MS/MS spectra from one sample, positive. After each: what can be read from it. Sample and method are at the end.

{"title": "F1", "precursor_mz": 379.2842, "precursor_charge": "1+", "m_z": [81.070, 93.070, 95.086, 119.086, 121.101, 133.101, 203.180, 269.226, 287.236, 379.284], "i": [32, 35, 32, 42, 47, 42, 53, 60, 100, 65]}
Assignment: C23H39O4+; most likely C23H38O4 as [M+H]+. No structure assigned. Retention 7.3 min.
Annotated peaks: 379.284 = precursor; 287.236 = C20H31O+ (C3H8O3 lost); 269.226 = C20H29+ (C3H10O4 lost); 203.180 = C15H23+ (C8H16O4 lost); 133.101 = C10H13+; 121.101 = C9H13+; 119.086 = C9H11+; 95.086 = C7H11+; 93.070 = C7H9+; 81.070 = C6H9+

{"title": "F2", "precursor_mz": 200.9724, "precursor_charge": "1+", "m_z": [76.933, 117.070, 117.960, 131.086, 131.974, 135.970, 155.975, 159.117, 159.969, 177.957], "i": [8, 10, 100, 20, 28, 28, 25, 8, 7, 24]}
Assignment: Likely inorganic or metal-containing ion. Retention 7.3 min.

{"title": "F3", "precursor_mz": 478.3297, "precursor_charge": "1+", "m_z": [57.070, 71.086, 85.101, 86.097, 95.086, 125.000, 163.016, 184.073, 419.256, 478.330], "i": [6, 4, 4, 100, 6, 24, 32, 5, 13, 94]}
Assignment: Probably LPC 16:0, C24H50NO7P, as [M+H-H2O]+. Retention 7.2 min.
Annotated peaks: 478.330 = precursor; 419.256 = C21H40O6P+ (C3H9N lost); 184.073 = C5H15NO4P+; 163.016 = C5H8O4P+; 125.000 = C2H6O4P+; 95.086 = C7H11+; 86.097 = C5H12N+; 85.101 = C6H13+; 71.086 = C5H11+; 57.070 = C4H9+

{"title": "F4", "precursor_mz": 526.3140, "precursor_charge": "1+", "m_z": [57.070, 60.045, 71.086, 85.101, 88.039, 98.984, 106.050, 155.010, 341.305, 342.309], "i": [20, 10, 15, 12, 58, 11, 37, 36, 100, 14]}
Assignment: Tentatively the lipid LPS 18:0 (C24H48NO9P, [M+H]+). Retention 7.1 min.
Annotated peaks: 341.305 = C21H41O3+ (C3H8NO6P lost); 155.010 = C3H8O5P+; 106.050 = C3H8NO3+; 98.984 = H4O4P+; 88.039 = C3H6NO2+; 85.101 = C6H13+; 71.086 = C5H11+; 60.045 = C2H6NO+; 57.070 = C4H9+

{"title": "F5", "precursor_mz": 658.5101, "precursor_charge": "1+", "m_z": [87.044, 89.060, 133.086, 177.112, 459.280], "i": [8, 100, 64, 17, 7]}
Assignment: C33H72NO11+; most likely C33H68O11 as [M+NH4]+. No structure assigned. Retention 7.3 min.
Annotated peaks: 459.280 = C20H43O11+ (C13H29N lost); 177.112 = C8H17O4+; 133.086 = C6H13O3+; 89.060 = C4H9O2+; 87.044 = C4H7O2+
Candidates for C33H68O11 [M+NH4]+, with the chance of each: C13-Alcohol-10-ethoxylate, CCCCCCCCCCCCCOCCOCCOCCOCCOCCOCCOCCOCCOCCOCCO 0.23; CCCCCCCCCCCC(C)OCCOCCOCCOCCOCCOCCOCCOCCOCCOCCO 0.20; CC(C)CCCCCCCCCCOCCOCCOCCOCCOCCOCCOCCOCCOCCOCCO 0.05; something else 0.52

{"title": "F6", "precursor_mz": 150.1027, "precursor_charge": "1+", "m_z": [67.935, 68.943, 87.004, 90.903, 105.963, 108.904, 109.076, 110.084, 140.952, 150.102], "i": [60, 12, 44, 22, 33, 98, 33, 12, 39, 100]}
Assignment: Ion formula C8H12N3+; adduct and structure open. This scan alone may not settle the call. Retention 7.2 min.

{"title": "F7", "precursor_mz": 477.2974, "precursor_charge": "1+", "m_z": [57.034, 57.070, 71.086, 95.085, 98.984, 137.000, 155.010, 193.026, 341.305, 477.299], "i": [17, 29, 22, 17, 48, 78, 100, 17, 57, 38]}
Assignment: Ion formula probably C24H46O7P+. Another ion of the same compound would help confirm this. Retention 7.2 min.
Annotated peaks: 477.299 = precursor; 341.305 = C21H41O3+ (C3H5O4P lost); 193.026 = C6H10O5P+; 155.010 = C3H8O5P+; 137.000 = C3H6O4P+; 98.984 = H4O4P+; 95.085 = C7H11+; 71.086 = C5H11+; 57.070 = C4H9+; 57.034 = C3H5O+

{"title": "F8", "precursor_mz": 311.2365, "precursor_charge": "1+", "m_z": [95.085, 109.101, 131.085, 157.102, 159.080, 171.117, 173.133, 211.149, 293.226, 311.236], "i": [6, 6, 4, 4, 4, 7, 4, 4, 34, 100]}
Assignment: Tentatively the lipid FA 22:6 (C22H32O2, [M+H-H2O]+). Retention 7.3 min.
Annotated peaks: 311.236 = precursor; 293.226 = C22H29+ (H2O lost); 211.149 = C16H19+ (C6H12O lost); 173.133 = C13H17+ (C9H14O lost); 171.117 = C13H15+ (C9H16O lost); 159.080 = C11H11O+ (C11H20 lost); 157.102 = C12H13+ (C10H18O lost); 131.085 = C10H11+ (C12H20O lost); 109.101 = C8H13+; 95.085 = C7H11+

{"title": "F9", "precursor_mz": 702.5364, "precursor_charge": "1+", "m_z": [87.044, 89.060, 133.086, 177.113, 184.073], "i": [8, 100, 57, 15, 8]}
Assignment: Ion formula probably C35H76NO12+. Retention 7.3 min.
Annotated peaks: 177.113 = C8H17O4+; 133.086 = C6H13O3+; 89.060 = C4H9O2+; 87.044 = C4H7O2+
Candidates for C35H72O12 [M+NH4]+, with the chance of each: CCCCCCCCCCCCCOCCOCCOCCOCCOCCOCCOCCOCCOCCOCCOCCO 0.41; something else 0.59

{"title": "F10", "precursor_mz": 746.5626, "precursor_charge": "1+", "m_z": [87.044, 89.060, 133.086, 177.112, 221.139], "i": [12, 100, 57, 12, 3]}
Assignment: C37H80NO13+; most likely C37H76O13 as [M+NH4]+. No structure assigned. Retention 7.3 min.
Annotated peaks: 177.112 = C8H17O4+; 133.086 = C6H13O3+; 89.060 = C4H9O2+; 87.044 = C4H7O2+
Candidates for C37H76O13 [M+NH4]+, with the chance of each: CCCCCCCCCCCCCOCCOCCOCCOCCOCCOCCOCCOCCOCCOCCOCCOCCO 0.46; CC(C)CCCCCCCCCCOCCOCCOCCOCCOCCOCCOCCOCCOCCOCCOCCOCCO 0.04; something else 0.50

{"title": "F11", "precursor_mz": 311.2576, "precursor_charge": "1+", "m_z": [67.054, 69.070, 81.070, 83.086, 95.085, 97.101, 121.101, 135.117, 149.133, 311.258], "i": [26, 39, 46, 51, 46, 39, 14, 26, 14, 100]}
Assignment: Tentatively the lipid MG 16:1 (C19H36O4, [M+H-H2O]+). Retention 7.2 min.
Annotated peaks: 311.258 = precursor; 149.133 = C11H17+ (C8H18O3 lost); 135.117 = C10H15+ (C9H20O3 lost); 121.101 = C9H13+ (C10H22O3 lost); 97.101 = C7H13+; 95.085 = C7H11+; 83.086 = C6H11+; 81.070 = C6H9+; 69.070 = C5H9+; 67.054 = C5H7+

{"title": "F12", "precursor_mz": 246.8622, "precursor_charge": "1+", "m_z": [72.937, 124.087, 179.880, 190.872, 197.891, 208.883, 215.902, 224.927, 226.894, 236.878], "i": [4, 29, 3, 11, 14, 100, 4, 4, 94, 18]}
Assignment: Likely inorganic or metal-containing ion. Retention 7.1 min.

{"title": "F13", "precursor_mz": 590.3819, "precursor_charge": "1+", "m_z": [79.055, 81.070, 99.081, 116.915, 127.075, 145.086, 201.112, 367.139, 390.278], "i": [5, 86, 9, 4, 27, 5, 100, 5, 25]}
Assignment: Ion formula probably C30H57NO8P+. Retention 7.1 min.
Annotated peaks: 390.278 = C20H41NO4P+; 201.112 = C10H17O4+; 145.086 = C7H13O3+; 127.075 = C7H11O2+; 99.081 = C6H11O+; 81.070 = C6H9+; 79.055 = C6H7+

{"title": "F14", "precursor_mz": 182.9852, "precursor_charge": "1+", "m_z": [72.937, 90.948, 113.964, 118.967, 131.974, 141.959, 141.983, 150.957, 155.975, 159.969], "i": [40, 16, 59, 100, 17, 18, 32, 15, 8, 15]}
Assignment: Likely inorganic or metal-containing ion. Retention 7.2 min.

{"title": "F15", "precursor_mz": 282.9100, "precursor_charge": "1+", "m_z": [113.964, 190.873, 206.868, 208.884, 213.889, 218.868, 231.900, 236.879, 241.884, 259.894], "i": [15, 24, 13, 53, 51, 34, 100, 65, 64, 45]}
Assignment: Likely inorganic or metal-containing ion. Retention 7.3 min.

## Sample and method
Organism or sample type: Mus musculus
Mass spectrometer: Q Exactive
Preparation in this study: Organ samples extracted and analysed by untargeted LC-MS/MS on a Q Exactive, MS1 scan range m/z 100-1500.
Run details: material: lung; sex: female
Project: ABX 3D Mouse Plates 22-28
